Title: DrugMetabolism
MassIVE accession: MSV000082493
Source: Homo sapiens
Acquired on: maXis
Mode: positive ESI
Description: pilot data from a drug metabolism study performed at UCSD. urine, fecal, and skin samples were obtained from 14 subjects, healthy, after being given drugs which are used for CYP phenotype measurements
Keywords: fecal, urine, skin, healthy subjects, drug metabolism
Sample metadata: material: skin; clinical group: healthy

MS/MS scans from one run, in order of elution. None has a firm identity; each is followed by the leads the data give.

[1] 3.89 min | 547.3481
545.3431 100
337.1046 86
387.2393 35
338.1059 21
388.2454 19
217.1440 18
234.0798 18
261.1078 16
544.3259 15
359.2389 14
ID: Ion formula probably C28H51O10+. A better scan would help confirm this.

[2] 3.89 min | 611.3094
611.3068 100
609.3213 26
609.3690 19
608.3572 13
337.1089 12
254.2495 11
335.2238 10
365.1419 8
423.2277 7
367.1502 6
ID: Ion formula C29H48NaO12+; adduct and structure open. This ion alone may not settle the call.

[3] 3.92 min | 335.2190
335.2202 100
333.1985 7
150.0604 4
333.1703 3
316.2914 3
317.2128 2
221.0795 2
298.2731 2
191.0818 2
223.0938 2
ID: Ion formula probably C18H32NaO4+. A better scan would help confirm this.

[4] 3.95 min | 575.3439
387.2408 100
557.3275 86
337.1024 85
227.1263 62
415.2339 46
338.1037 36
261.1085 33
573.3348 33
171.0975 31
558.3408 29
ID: Likely formula C29H50O11 ([M+H]+, ion C29H51O11+).

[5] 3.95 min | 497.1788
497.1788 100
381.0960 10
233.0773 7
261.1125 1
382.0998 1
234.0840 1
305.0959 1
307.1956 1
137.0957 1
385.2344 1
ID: Likely formula C25H30O9 ([M+Na]+, ion C25H30NaO9+).
Fragment ions: 497.1788 precursor | 381.0960 C19H18NaO7+ loss of C6H12O2 | 305.0959 C14H18NaO6+ loss of C11H12O3 | 261.1125 C15H17O4+ | 137.0957 C9H13O+

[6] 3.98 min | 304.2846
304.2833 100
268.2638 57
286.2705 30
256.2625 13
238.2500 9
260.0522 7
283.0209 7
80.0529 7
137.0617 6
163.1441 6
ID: Ion formula probably C17H38NO3+.
Fragment ions: 304.2833 precursor | 286.2705 C17H36NO2+ loss of H2O | 268.2638 C17H34NO+ loss of 2 H2O | 256.2625 C16H34NO+ loss of CH4O2 | 238.2500 C16H32N+ loss of CH6O3

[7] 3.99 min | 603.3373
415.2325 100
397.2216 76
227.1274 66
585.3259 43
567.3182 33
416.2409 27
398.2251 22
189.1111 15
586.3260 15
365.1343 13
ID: Ion formula probably C30H51O12+.
Fragment ions: 585.3259 C30H49O11+ loss of H2O | 567.3182 C30H47O10+ loss of 2 H2O | 415.2325 C21H35O8+ loss of C9H16O4 | 397.2216 C21H33O7+ | 227.1274 C12H19O4+ | 189.1111 C9H17O4+

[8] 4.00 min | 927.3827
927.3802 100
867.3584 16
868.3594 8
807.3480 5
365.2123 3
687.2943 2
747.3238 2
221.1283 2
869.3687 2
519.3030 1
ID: Neutral losses: C2H4O2 to 867.3584, C6H12O6 to 747.3238. No formula scored well. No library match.

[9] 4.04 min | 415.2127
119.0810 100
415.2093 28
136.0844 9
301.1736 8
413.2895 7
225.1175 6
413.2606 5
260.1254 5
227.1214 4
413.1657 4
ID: Ion formula probably C24H31O6+. Some main peaks are unassigned, so the spectrum may be mixed.

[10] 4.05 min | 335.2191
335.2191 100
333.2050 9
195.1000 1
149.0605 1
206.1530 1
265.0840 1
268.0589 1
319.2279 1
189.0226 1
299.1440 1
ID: Ion formula probably C18H32NaO4+. A better scan would help confirm this.

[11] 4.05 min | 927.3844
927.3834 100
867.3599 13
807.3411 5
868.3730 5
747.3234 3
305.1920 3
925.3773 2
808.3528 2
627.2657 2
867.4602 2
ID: Neutral losses: C2H4O2 to 867.3599, C6H12O6 to 747.3234. No formula scored well. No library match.

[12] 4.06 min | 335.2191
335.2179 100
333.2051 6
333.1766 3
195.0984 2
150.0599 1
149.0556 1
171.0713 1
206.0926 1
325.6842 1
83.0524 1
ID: Ion formula probably C18H32NaO4+. A better scan would help confirm this.

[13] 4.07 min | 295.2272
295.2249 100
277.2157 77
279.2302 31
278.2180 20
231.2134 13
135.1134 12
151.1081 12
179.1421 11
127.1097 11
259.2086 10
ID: Ion formula C18H31O3+; adduct and structure open.

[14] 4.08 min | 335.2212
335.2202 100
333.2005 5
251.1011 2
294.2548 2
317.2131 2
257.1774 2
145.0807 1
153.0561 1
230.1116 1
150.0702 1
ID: Ion formula probably C18H32NaO4+. A better scan would help confirm this.

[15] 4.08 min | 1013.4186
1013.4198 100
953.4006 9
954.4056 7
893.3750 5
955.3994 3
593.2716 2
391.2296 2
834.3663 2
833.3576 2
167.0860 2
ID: Ion formula probably C46H70NaO23+. A better scan would help confirm this.
Fragment ions: 1013.4198 precursor | 167.0860 C13H11+

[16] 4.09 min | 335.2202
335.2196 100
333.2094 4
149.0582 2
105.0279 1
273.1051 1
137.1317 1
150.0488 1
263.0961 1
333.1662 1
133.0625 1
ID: Ion formula probably C18H32NaO4+. A better scan would help confirm this.

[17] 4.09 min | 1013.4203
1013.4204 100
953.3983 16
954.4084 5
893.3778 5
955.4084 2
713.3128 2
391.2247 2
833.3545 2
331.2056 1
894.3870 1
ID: Ion formula probably C46H70NaO23+. A better scan would help confirm this.
Fragment ions: 1013.4204 precursor | 833.3545 C40H58NaO17+ loss of C6H12O6

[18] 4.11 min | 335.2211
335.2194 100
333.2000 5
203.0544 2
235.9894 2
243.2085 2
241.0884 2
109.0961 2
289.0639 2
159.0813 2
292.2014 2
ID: Ion formula probably C18H32NaO4+. A better scan would help confirm this.

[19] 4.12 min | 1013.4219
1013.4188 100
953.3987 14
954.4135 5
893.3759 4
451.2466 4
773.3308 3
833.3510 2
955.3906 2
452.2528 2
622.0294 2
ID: Ion formula probably C46H70NaO23+. A better scan would help confirm this.
Fragment ions: 1013.4188 precursor | 833.3510 C40H58NaO17+ loss of C6H12O6

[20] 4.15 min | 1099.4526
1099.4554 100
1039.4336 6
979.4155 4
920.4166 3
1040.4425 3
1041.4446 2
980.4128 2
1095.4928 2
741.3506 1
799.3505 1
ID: Neutral losses: C2H4O2 to 1039.4336. No formula scored well. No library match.

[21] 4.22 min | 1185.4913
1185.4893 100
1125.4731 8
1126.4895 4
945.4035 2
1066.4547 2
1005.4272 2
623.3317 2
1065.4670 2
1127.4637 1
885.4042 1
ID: Neutral losses: C2H4O2 to 1125.4731, C6H12O6 to 1005.4272. No formula scored well. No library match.

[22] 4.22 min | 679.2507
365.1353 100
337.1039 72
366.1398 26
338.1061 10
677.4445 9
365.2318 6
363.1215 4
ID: Candidate ion formulas, none certain: C40H39O10+ (score 0.19, explains 76%). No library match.

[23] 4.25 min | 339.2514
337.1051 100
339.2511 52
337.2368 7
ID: Ion formula probably C18H36NaO4+. Some main peaks are unassigned, so the spectrum may be mixed.

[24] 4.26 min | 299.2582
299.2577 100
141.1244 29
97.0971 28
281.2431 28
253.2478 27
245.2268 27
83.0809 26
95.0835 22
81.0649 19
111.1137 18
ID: Neutral losses: 3 H2O to 245.2268. No formula scored well. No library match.

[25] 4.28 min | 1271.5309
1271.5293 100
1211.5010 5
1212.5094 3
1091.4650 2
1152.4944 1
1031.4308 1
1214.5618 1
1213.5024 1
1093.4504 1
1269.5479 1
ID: Neutral losses: C2H4O2 to 1211.5010, C6H12O6 to 1091.4650. No formula scored well. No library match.

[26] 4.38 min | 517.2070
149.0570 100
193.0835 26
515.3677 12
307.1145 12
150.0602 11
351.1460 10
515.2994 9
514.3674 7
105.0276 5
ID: Ion formula probably C27H33O10+. Some main peaks are unassigned, so the spectrum may be mixed.

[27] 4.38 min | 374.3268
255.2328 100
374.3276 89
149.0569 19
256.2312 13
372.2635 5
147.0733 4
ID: Ion formula probably C21H44NO4+. A better scan would help confirm this.
Fragment ions: 374.3276 precursor | 255.2328 C16H31O2+ loss of C5H13NO2

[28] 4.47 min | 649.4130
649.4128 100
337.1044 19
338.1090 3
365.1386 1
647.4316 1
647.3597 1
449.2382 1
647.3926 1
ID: Candidate ion formulas, none certain: C31H62NaO12+ (score 0.11, explains 81%). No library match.

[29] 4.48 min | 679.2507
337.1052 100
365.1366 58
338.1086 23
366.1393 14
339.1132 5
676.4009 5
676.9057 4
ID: Candidate ion formulas, none certain: C40H39O10+ (score 0.15, explains 80%). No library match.

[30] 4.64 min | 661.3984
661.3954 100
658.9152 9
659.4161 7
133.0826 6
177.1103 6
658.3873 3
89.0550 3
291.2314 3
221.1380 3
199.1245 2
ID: Ion formula probably C30H61O15+.

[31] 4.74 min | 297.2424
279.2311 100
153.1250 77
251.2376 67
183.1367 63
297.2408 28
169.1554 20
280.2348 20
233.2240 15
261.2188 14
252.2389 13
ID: Likely formula C18H32O3 ([M+H]+, ion C18H33O3+).
Fragment ions: 297.2408 precursor | 279.2311 C18H31O2+ loss of H2O | 261.2188 C18H29O+ loss of 2 H2O | 251.2376 C17H31O+ loss of CH2O2 | 233.2240 C17H29+ loss of CH2O2 + H2O | 183.1367 C11H19O2+ loss of C7H14O | 153.1250 C10H17O+ loss of C8H16O2

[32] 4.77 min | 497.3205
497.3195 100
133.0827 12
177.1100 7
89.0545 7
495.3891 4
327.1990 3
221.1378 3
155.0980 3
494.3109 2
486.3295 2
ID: No formula scored well. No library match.

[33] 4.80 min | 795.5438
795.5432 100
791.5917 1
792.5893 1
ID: Ion formula probably C39H80NaO14+. This ion alone may not settle the call.

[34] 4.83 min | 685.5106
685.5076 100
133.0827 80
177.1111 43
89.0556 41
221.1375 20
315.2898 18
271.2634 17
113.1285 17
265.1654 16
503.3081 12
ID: Ion formula probably C35H73O12+. A better scan would help confirm this.
